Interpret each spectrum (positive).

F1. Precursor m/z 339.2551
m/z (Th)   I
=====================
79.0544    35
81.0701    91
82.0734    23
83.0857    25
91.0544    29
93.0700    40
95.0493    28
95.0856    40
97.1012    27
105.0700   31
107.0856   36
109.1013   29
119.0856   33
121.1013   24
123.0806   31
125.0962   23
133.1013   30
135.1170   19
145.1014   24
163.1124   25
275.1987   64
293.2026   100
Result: Likely formula C20H34O4 ([M+H]+, ion C20H35O4+). tR 12.4 min.
Fragment ions: 79.0544 C6H7+; 81.0701 C6H9+; 83.0857 C6H11+; 91.0544 C7H7+; 93.0700 C7H9+; 95.0493 C6H7O+; 95.0856 C7H11+; 97.1012 C7H13+; 105.0700 C8H9+; 107.0856 C8H11+; 109.1013 C8H13+; 119.0856 C9H11+; 123.0806 C8H11O+; 125.0962 C8H13O+; 133.1013 C10H13+; 135.1170 C10H15+; 145.1014 C11H13+; 163.1124 C11H15O+

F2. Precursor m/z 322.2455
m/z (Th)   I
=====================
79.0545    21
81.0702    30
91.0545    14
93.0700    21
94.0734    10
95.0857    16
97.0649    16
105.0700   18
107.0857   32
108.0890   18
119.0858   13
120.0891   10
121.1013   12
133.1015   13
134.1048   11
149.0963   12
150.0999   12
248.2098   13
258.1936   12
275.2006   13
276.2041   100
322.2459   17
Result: Best ion formula, uncertain: C20H33O3+. What was isolated is the M+1 isotope of that ion. tR 11.8 min.

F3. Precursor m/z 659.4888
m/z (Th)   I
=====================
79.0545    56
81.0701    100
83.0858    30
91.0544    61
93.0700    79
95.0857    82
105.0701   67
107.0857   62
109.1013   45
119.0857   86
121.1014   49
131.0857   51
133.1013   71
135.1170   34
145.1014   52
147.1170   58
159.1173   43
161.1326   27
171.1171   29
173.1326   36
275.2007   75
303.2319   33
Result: Formula candidates: C40H67O7+, score 0.82. If right, neutral C40H66O7, [M+H]+. Assuming C40H67O7+: peaks explained: 303.2319 C20H31O2+, 275.2007 C18H27O2+, 173.1326 C13H17+, 171.1171 C13H15+, 161.1326 C12H17+, 159.1173 C12H15+, 147.1170 C11H15+, 145.1014 C11H13+, 135.1170 C10H15+, 133.1013 C10H13+, 131.0857 C10H11+, 119.0857 C9H11+, 109.1013 C8H13+, 107.0857 C8H11+, 105.0701 C8H9+, 95.0857 C7H11+, 93.0700 C7H9+, 91.0544 C7H7+, 83.0858 C6H11+, 81.0701 C6H9+, 79.0545 C6H7+. tR 12.6 min.

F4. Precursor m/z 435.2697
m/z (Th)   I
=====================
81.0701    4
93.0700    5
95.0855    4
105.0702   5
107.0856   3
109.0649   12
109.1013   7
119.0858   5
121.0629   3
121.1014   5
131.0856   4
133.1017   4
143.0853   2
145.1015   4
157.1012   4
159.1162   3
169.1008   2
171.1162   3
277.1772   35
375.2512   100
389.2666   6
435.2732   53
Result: Formula candidates: C20H39N2O8+, score 0.82. If right, neutral C20H38N2O8, [M+H]+. Assuming C20H39N2O8+: main product ions: 389.2666 C19H37N2O6+, 375.2512 C18H35N2O6+, 277.1772 C12H25N2O5+, 119.0858 C9H11+, 109.1013 C8H13+, 109.0649 C7H9O+, 105.0702 C8H9+, 93.0700 C7H9+, 81.0701 C6H9+. tR 12.7 min.

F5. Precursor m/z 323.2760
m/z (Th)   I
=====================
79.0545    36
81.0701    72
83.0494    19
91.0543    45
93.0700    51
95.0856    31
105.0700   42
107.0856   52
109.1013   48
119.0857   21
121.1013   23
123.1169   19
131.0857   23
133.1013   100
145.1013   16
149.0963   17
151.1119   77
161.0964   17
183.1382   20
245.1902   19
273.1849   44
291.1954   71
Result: Low-mass fragments fit 123.1169 C9H15+, 119.0857 C9H11+, 109.1013 C8H13+, 107.0856 C8H11+, 105.0700 C8H9+, 95.0856 C7H11+, 93.0700 C7H9+, 91.0543 C7H7+, 83.0494 C5H7O+, 81.0701 C6H9+, 79.0545 C6H7+. Often a marker: 91.0543 (benzyl or tropylium); isomers are possible. tR 12.7 min.

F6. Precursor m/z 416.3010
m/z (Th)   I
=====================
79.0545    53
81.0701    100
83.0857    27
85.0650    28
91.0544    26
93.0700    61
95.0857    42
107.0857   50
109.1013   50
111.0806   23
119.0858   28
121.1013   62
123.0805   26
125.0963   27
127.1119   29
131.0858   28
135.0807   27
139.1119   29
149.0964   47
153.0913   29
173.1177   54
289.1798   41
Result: Likely formula C22H38O6 ([M+NH4]+, ion C22H42NO6+). This ion alone may not settle the call. tR 12.6 min.
Fragment ions: 79.0545 C6H7+; 81.0701 C6H9+; 83.0857 C6H11+; 85.0650 C5H9O+; 91.0544 C7H7+; 93.0700 C7H9+; 95.0857 C7H11+; 107.0857 C8H11+; 109.1013 C8H13+; 111.0806 C7H11O+; 119.0858 C9H11+; 123.0805 C8H11O+; 125.0963 C8H13O+; 127.1119 C8H15O+; 131.0858 C10H11+; 135.0807 C9H11O+; 139.1119 C9H15O+; 149.0964 C10H13O+; 153.0913 C9H13O2+; 173.1177 C9H17O3+

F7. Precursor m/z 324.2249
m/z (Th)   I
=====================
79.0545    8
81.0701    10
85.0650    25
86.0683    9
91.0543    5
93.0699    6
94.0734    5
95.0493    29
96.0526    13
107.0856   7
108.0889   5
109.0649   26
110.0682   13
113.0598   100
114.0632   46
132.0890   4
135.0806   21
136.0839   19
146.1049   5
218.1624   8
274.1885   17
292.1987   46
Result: Best ion formula, uncertain: C19H31O4+. What was isolated is the M+1 isotope of that ion. tR 11.7 min.

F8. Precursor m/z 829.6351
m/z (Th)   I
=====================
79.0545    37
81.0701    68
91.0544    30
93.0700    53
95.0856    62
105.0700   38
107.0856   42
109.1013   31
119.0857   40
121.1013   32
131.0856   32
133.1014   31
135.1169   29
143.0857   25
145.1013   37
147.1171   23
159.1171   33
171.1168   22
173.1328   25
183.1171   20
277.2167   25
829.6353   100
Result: Likely formula C27H42O3 ([2M+H]+, ion C54H85O6+). This ion alone may not settle the call. tR 11.9 min.
Fragment ions: 79.0545 C6H7+; 81.0701 C6H9+; 91.0544 C7H7+; 93.0700 C7H9+; 95.0856 C7H11+; 105.0700 C8H9+; 107.0856 C8H11+; 109.1013 C8H13+; 119.0857 C9H11+; 131.0856 C10H11+; 133.1014 C10H13+; 135.1169 C10H15+; 143.0857 C11H11+; 145.1013 C11H13+; 147.1171 C11H15+; 159.1171 C12H15+; 171.1168 C13H15+; 173.1328 C13H17+; 183.1171 C14H15+; 277.2167 C18H29O2+; 829.6353 C54H85O6+ (precursor)

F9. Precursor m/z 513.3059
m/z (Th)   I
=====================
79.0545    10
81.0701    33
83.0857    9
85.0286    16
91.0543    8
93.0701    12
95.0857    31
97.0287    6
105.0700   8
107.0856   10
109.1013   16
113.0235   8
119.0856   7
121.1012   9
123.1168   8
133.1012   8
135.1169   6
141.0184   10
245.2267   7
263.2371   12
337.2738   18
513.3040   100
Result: Tentatively CCCCCCCCC=CCCCCCCCC(=O)OCC(O)COC(=O)CC(O)(CC(=O)O)C(=O)O or a related isomer (C27H46O10, [M+H-H2O]+). tR 12.7 min.
Fragment ions: 79.0545 C6H7+; 81.0701 C6H9+; 83.0857 C6H11+; 85.0286 C4H5O2+; 91.0543 C7H7+; 93.0701 C7H9+; 95.0857 C7H11+; 97.0287 C5H5O2+; 105.0700 C8H9+; 107.0856 C8H11+; 109.1013 C8H13+; 113.0235 C5H5O3+; 119.0856 C9H11+; 123.1168 C9H15+; 133.1012 C10H13+; 135.1169 C10H15+; 141.0184 C6H5O4+; 245.2267 C18H29+; 263.2371 C18H31O+; 337.2738 C21H37O3+; 513.3040 C27H45O9+ (precursor)

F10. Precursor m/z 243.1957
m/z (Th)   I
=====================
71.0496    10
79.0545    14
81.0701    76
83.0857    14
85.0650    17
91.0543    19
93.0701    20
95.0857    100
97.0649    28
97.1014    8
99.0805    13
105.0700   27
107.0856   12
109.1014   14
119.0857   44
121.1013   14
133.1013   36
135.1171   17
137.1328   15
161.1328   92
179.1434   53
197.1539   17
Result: A weak lead: FA 12:1;O ethyl ester, C14H26O3, [M+H]+. tR 11.6 min.
Fragment ions: 71.0496 C4H7O+; 79.0545 C6H7+; 81.0701 C6H9+; 83.0857 C6H11+; 85.0650 C5H9O+; 91.0543 C7H7+; 93.0701 C7H9+; 95.0857 C7H11+; 97.0649 C6H9O+; 97.1014 C7H13+; 99.0805 C6H11O+; 105.0700 C8H9+; 107.0856 C8H11+; 109.1014 C8H13+; 119.0857 C9H11+; 133.1013 C10H13+; 137.1328 C10H17+; 161.1328 C12H17+; 179.1434 C12H19O+; 197.1539 C12H21O2+

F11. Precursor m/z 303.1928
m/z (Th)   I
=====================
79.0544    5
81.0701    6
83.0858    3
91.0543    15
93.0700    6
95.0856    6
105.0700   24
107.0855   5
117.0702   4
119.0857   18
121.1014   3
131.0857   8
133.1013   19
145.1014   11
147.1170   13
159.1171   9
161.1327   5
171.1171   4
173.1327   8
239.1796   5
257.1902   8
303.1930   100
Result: Likely formula C17H28O3 ([M+Na]+, ion C17H28NaO3+). tR 12.7 min.
Fragment ions: 79.0544 C6H7+; 81.0701 C6H9+; 83.0858 C6H11+; 91.0543 C7H7+; 93.0700 C7H9+; 95.0856 C7H11+; 105.0700 C8H9+; 107.0855 C8H11+; 117.0702 C9H9+; 119.0857 C9H11+; 131.0857 C10H11+; 133.1013 C10H13+; 145.1014 C11H13+; 147.1170 C11H15+; 159.1171 C12H15+; 161.1327 C12H17+; 173.1327 C13H17+; 303.1930 C17H28NaO3+ (precursor)

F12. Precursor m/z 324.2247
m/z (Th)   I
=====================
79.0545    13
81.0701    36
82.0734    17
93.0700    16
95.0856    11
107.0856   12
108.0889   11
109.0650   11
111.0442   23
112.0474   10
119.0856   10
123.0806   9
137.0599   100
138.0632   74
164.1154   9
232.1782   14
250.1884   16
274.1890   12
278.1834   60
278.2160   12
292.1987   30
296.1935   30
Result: Precursor loses C2H4 to 296.1935, CH4O to 292.1987, C2H6O to 278.1834. Low-mass fragments fit 123.0806 C8H11O+, 119.0856 C9H11+, 111.0442 C6H7O2+, 109.0650 C7H9O+, 107.0856 C8H11+, 95.0856 C7H11+, 93.0700 C7H9+, 81.0701 C6H9+, 79.0545 C6H7+. tR 12.1 min.

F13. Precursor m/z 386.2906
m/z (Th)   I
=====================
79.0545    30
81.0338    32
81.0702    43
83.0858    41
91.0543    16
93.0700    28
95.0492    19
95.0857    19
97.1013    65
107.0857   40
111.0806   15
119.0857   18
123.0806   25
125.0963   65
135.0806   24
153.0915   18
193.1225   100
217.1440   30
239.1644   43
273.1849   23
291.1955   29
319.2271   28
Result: Likely formula C21H36O5 ([M+NH4]+, ion C21H40NO5+). tR 12.6 min.
Fragment ions: 79.0545 C6H7+; 81.0338 C5H5O+; 81.0702 C6H9+; 83.0858 C6H11+; 91.0543 C7H7+; 93.0700 C7H9+; 95.0492 C6H7O+; 95.0857 C7H11+; 97.1013 C7H13+; 107.0857 C8H11+; 111.0806 C7H11O+; 119.0857 C9H11+; 123.0806 C8H11O+; 125.0963 C8H13O+; 135.0806 C9H11O+; 153.0915 C9H13O2+; 193.1225 C12H17O2+; 217.1440 C11H21O4+; 239.1644 C14H23O3+; 273.1849 C18H25O2+; 291.1955 C18H27O3+; 319.2271 C20H31O3+

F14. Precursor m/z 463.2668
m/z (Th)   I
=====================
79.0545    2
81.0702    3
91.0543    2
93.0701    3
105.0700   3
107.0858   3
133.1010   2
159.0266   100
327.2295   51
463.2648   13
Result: Formula candidates: C24H40NaO7+, score 0.47. tR 12.2 min.

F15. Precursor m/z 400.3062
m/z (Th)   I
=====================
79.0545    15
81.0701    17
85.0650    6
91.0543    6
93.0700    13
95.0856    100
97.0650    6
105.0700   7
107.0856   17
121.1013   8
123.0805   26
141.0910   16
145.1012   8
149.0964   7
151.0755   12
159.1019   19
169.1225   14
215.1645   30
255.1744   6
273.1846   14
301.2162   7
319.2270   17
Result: Best ion formula, uncertain: C22H42NO5+. tR 12.3 min.
Fragment ions: 79.0545 C6H7+; 81.0701 C6H9+; 85.0650 C5H9O+; 91.0543 C7H7+; 93.0700 C7H9+; 95.0856 C7H11+; 97.0650 C6H9O+; 105.0700 C8H9+; 107.0856 C8H11+; 123.0805 C8H11O+; 141.0910 C8H13O2+; 145.1012 C11H13+; 149.0964 C10H13O+; 151.0755 C9H11O2+; 159.1019 C8H15O3+; 169.1225 C10H17O2+; 215.1645 C12H23O3+; 301.2162 C20H29O2+; 319.2270 C20H31O3+

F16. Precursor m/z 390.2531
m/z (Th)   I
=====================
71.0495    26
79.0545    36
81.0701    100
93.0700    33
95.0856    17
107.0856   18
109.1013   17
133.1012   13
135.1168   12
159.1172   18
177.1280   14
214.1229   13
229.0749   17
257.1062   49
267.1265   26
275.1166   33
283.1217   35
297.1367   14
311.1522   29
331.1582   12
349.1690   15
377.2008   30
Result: Low-mass fragments fit 159.1172 C12H15+, 135.1168 C10H15+, 133.1012 C10H13+, 109.1013 C8H13+, 107.0856 C8H11+, 95.0856 C7H11+, 93.0700 C7H9+, 81.0701 C6H9+, 79.0545 C6H7+, 71.0495 C4H7O+. tR 11.8 min.

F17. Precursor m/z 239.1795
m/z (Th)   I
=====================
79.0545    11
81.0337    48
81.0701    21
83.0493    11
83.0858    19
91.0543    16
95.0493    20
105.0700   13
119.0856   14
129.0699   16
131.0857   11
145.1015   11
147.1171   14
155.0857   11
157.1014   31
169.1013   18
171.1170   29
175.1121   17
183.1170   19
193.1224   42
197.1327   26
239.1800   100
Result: Composition C18H23+; not identified further. tR 11.7 min.
Fragment ions: 79.0545 C6H7+; 81.0701 C6H9+; 83.0858 C6H11+; 91.0543 C7H7+; 105.0700 C8H9+; 119.0856 C9H11+; 129.0699 C10H9+; 131.0857 C10H11+; 145.1015 C11H13+; 147.1171 C11H15+; 155.0857 C12H11+; 157.1014 C12H13+; 169.1013 C13H13+; 171.1170 C13H15+; 183.1170 C14H15+; 197.1327 C15H17+; 239.1800 C18H23+ (precursor)

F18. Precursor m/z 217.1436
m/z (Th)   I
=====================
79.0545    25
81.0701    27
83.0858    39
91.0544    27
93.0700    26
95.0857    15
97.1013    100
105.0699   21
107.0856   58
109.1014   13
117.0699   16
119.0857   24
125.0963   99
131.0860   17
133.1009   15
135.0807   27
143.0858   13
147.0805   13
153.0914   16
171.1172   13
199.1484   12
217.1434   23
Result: A weak lead: MG 8:0;O, C11H22O5, [M+H-H2O]+. tR 12.7 min.
Fragment ions: 79.0545 C6H7+; 81.0701 C6H9+; 83.0858 C6H11+; 91.0544 C7H7+; 93.0700 C7H9+; 95.0857 C7H11+; 97.1013 C7H13+; 105.0699 C8H9+; 107.0856 C8H11+; 109.1014 C8H13+; 117.0699 C9H9+; 119.0857 C9H11+; 125.0963 C8H13O+; 131.0860 C10H11+; 133.1009 C10H13+; 135.0807 C9H11O+; 147.0805 C10H11O+; 153.0914 C9H13O2+; 217.1434 C11H21O4+ (precursor)

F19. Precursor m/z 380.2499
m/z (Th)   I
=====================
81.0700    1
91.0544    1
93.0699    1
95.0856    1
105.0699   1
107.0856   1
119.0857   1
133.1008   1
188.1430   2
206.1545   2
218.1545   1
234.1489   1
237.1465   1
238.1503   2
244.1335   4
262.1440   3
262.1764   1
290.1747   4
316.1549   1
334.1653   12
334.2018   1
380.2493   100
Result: Low-mass fragments fit 119.0857 C9H11+, 107.0856 C8H11+, 105.0699 C8H9+, 95.0856 C7H11+, 93.0699 C7H9+, 91.0544 C7H7+, 81.0700 C6H9+. tR 11.6 min.

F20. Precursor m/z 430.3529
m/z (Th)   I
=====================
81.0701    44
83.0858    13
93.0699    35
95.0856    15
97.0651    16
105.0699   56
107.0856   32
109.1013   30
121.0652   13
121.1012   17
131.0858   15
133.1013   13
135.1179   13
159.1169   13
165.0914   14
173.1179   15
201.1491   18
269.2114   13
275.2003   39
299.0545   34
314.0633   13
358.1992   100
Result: Low-mass fragments fit 173.1179 C9H17O3+, 159.1169 C12H15+, 133.1013 C10H13+, 131.0858 C10H11+, 121.0652 C8H9O+, 109.1013 C8H13+, 107.0856 C8H11+, 105.0699 C8H9+, 97.0651 C6H9O+, 95.0856 C7H11+, 93.0699 C7H9+, 83.0858 C6H11+, 81.0701 C6H9+. tR 12.2 min.

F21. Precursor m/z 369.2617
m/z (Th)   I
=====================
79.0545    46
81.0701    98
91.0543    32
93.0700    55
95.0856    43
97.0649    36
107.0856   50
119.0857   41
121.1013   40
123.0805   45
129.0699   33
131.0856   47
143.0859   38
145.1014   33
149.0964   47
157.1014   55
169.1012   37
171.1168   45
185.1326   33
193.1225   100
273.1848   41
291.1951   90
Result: Best ion formula, uncertain: C21H37O5+. This ion alone may not settle the call. tR 11.9 min.
Fragment ions: 79.0545 C6H7+; 81.0701 C6H9+; 91.0543 C7H7+; 93.0700 C7H9+; 95.0856 C7H11+; 97.0649 C6H9O+; 107.0856 C8H11+; 119.0857 C9H11+; 123.0805 C8H11O+; 129.0699 C10H9+; 131.0856 C10H11+; 143.0859 C11H11+; 145.1014 C11H13+; 149.0964 C10H13O+; 157.1014 C12H13+; 169.1012 C13H13+; 171.1168 C13H15+; 185.1326 C14H17+; 193.1225 C12H17O2+; 273.1848 C18H25O2+; 291.1951 C18H27O3+

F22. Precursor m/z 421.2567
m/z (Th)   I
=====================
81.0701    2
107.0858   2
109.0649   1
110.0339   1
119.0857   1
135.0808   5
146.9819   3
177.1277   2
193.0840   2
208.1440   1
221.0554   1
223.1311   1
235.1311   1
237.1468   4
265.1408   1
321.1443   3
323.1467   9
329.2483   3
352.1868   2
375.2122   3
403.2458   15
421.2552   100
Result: Likely formula C22H38O6 ([M+Na]+, ion C22H38NaO6+). This scan alone may not settle the call. tR 12.4 min.
Fragment ions: 81.0701 C6H9+; 107.0858 C8H11+; 109.0649 C7H9O+; 119.0857 C9H11+; 135.0808 C9H11O+; 177.1277 C12H17O+; 193.0840 C9H14NaO3+; 223.1311 C11H20NaO3+; 235.1311 C12H20NaO3+; 237.1468 C12H22NaO3+; 265.1408 C13H22NaO4+; 323.1467 C15H24NaO6+; 329.2483 C22H33O2+; 403.2458 C22H36NaO5+; 421.2552 C22H38NaO6+ (precursor)

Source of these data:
Source given for the study: Solanum lycopersicum
Mass spectrometer: Q Exactive
Method: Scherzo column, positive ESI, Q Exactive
Extract: methanol-water (1:1)
Title: Tomato Endophyte Positive Mode
